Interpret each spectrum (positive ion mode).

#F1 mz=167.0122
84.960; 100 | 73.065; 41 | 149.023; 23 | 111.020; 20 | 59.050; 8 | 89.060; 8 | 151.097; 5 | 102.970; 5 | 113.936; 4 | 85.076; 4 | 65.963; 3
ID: Reads as inorganic or metal-containing ion. A better scan would help confirm this. Confidence 0.78. Observed at 848 s.

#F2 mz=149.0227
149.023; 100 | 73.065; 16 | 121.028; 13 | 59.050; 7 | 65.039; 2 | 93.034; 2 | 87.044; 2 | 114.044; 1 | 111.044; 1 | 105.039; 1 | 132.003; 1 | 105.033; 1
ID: Ion formula C8H5O3+; adduct and structure open. A better scan would help confirm this. Observed at 853 s.

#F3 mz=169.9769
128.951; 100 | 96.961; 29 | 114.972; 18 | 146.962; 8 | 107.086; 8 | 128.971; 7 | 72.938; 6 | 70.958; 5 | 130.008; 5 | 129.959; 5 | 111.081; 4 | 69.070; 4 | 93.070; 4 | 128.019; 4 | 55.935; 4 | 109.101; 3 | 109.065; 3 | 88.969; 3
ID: Reads as inorganic or metal-containing ion. Confidence 0.80. Observed at 856 s.

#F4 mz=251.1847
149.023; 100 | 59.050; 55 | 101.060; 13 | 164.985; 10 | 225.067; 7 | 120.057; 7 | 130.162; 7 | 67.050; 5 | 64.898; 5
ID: Fragments with one fitting formula: 59.050 C3H7O+. Formula: undetermined. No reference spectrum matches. Observed at 852 s.

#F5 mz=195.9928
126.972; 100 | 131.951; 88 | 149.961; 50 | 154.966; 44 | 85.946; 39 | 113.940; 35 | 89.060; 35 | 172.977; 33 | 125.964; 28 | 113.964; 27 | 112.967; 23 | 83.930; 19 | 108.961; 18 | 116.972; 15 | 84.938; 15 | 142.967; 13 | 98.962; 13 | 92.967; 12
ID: Reads as inorganic or metal-containing ion. Confidence 0.80. Observed at 853 s.

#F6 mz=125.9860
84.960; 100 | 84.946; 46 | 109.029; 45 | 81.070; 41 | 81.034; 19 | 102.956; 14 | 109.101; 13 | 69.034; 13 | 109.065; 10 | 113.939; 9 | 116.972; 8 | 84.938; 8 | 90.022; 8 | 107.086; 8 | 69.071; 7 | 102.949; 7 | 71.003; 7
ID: Probably not a sample metabolite as such: calcium adduct ion, CaC3H4NO2+. A better scan would help confirm this. Confidence 0.77. Observed at 852 s.

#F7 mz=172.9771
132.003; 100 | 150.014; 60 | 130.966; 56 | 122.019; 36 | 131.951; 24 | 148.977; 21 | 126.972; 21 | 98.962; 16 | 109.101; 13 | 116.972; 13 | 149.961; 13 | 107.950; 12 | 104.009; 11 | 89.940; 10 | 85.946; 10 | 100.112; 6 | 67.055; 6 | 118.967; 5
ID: Reads as inorganic or metal-containing ion. Confidence 0.80. Observed at 854 s.

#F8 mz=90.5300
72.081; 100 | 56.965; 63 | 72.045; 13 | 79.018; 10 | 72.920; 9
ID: Formula: undetermined. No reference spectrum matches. Observed at 853 s.

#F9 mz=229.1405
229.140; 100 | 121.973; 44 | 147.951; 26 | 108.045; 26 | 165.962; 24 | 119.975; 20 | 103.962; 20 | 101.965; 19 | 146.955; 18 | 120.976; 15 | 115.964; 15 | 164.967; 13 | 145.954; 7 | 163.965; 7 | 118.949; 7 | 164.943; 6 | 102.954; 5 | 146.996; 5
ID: Reads as inorganic or metal-containing ion. Confidence 0.80. Observed at 854 s.

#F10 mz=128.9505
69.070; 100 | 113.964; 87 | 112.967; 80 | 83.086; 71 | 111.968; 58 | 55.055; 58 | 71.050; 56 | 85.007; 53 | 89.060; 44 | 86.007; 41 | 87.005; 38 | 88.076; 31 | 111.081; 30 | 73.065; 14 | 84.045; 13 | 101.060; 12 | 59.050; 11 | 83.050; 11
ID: Best ion formula, uncertain: C2H3Cl2O2+. This spectrum alone may not be enough to confirm it. Much of the strong signal is not assigned to this ion. Observed at 856 s.

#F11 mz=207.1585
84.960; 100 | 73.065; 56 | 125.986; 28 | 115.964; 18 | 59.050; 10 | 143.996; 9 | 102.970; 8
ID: C10H23O4+; most likely C10H22O4 as [M+H]+. No structure assigned. Much of the strong signal is not assigned to this ion. Observed at 852 s.

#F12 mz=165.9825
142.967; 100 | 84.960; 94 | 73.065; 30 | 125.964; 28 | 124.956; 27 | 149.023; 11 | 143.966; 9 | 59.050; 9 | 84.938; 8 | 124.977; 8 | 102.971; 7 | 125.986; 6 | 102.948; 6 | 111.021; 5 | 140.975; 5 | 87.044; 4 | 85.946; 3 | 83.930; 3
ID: Reads as inorganic or metal-containing ion. Confidence 0.80. Observed at 857 s.

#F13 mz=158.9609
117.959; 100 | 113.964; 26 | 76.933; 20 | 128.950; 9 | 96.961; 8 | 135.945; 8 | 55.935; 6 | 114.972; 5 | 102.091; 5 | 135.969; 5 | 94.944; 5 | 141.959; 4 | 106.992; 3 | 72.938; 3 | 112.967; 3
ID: Reads as inorganic or metal-containing ion. Confidence 0.80. Observed at 856 s.

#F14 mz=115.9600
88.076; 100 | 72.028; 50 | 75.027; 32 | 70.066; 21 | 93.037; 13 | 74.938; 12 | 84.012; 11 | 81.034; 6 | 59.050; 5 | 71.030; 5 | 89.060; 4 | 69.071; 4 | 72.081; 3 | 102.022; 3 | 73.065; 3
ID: Formula: undetermined. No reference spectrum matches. Observed at 851 s.

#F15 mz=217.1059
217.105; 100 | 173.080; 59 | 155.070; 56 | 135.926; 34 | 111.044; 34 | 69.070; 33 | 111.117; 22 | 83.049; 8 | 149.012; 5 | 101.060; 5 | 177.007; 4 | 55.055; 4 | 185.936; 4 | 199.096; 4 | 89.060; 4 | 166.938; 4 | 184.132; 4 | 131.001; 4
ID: Fragments with one fitting formula: 111.117 C8H15+, 111.044 C6H7O2+, 101.060 C5H9O2+, 89.060 C4H9O2+, 83.049 C5H7O+, 69.070 C5H9+, 55.055 C4H7+. Formula: undetermined. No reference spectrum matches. Observed at 853 s.

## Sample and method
The study covers: Bacteria, Fungi
Mass spectrometer: Q Exactive Plus
Setting: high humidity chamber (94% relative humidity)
Material: building material coupon swab
Dataset: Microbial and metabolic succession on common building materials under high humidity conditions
